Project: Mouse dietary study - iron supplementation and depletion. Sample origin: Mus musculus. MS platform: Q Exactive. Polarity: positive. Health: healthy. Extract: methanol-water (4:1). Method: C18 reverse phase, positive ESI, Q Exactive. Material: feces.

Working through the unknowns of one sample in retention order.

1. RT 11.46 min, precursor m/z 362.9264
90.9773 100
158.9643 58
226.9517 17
Likely salt cluster ion: C5H5O10Na6+.

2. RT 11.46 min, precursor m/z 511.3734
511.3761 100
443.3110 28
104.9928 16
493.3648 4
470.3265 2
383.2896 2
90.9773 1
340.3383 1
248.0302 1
Ion formula C31H52NaO4+; adduct and structure open. This ion alone may not settle the call.

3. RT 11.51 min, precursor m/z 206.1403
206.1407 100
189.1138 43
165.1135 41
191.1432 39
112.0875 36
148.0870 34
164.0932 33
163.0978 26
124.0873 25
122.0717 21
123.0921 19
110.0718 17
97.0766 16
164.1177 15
Best ion formula, uncertain: C10H16N5+.
Peak assignments: 206.1407 = precursor; 189.1138 = C10H13N4+ (loss of NH3); 165.1135 = C8H13N4+ (loss of C2H3N); 164.0932 = C7H10N5+ (loss of C3H6); 163.0978 = C8H11N4+ (loss of C2H5N); 148.0870 = C8H10N3+ (loss of C2H6N2); 124.0873 = C6H10N3+ (loss of C4H6N2); 123.0921 = C7H11N2+ (loss of C3H5N3); 122.0717 = C6H8N3+ (loss of C4H8N2); 112.0875 = C5H10N3+ (loss of C5H6N2); 110.0718 = C5H8N3+ (loss of C5H8N2); 97.0766 = C5H9N2+ (loss of C5H7N3)

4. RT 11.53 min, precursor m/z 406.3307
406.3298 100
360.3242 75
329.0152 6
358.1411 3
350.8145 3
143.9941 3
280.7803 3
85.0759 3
Best ion formula, uncertain: C23H45NNaO3+. This scan alone may not settle the call.
Peak assignments: 406.3298 = precursor; 360.3242 = C22H43NNaO+ (loss of CH2O2)
Structure candidates for C23H45NO3 [M+Na]+, most likely first: 11-(dodecanoylamino)undecanoic acid, CCCCCCCCCCCC(=O)NCCCCCCCCCCC(=O)O (5%); Serinolamide A, CCCCCCCCCCCCCC=CCCC(=O)N(C)C(CO)COC (4%); other (91%)

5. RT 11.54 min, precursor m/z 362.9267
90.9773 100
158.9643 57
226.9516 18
Reads as inorganic or metal-containing ion.

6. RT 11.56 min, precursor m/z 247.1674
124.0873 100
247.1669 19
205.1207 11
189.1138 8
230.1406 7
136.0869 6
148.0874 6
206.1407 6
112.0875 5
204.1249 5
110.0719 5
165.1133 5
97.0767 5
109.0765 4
Best ion formula, uncertain: C12H19N6+.
Peak assignments: 247.1669 = precursor; 230.1406 = C12H16N5+ (loss of NH3); 206.1407 = C10H16N5+ (loss of C2H3N); 205.1207 = C9H13N6+ (loss of C3H6); 204.1249 = C10H14N5+ (loss of C2H5N); 189.1138 = C10H13N4+ (loss of C2H6N2); 165.1133 = C8H13N4+ (loss of C4H6N2); 148.0874 = C8H10N3+ (loss of C4H9N3); 136.0869 = C7H10N3+ (loss of C5H9N3); 124.0873 = C6H10N3+ (loss of C6H9N3); 112.0875 = C5H10N3+ (loss of C7H9N3); 110.0719 = C5H8N3+ (loss of C7H11N3); 109.0765 = C6H9N2+ (loss of C6H10N4); 97.0767 = C5H9N2+ (loss of C7H10N4)

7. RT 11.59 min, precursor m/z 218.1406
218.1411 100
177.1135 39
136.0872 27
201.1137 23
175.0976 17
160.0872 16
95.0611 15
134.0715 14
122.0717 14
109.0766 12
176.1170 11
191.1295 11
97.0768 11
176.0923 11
Best ion formula, uncertain: C11H16N5+. This spectrum alone may not be enough to confirm it.
Peak assignments: 218.1411 = precursor; 201.1137 = C11H13N4+ (loss of NH3); 191.1295 = C10H15N4+ (loss of HCN); 175.0976 = C9H11N4+ (loss of C2H5N); 160.0872 = C9H10N3+ (loss of C2H6N2); 136.0872 = C7H10N3+ (loss of C4H6N2); 134.0715 = C7H8N3+ (loss of C4H8N2); 122.0717 = C6H8N3+ (loss of C5H8N2); 109.0766 = C6H9N2+ (loss of C5H7N3); 97.0768 = C5H9N2+ (loss of C6H7N3); 95.0611 = C5H7N2+ (loss of C6H9N3)

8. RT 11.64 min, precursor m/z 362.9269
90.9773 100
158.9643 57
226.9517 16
Likely salt cluster ion: C5H5O10Na6+.
